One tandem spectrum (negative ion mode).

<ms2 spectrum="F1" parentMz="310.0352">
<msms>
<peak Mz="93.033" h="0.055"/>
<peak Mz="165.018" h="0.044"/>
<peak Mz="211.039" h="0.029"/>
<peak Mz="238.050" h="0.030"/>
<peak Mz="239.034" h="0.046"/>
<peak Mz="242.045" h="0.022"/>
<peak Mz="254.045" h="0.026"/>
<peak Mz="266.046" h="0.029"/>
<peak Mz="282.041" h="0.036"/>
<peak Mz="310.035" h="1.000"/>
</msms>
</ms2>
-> Neutral losses: CO to 282.041, CO2 to 266.046. Peaks explained: 282.041 C15H8NO5-, 266.046 C15H8NO4-, 254.045 C14H8NO4-, 238.050 C14H8NO3-. Best ion formula, uncertain: C16H8NO6-. CE 27.5.

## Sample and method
Source given for the study: Cheniella glauca
Instrument: Q Exactive
Project: Reference metabolome of Cheniella glauca, several tissues, redundant spectra removed
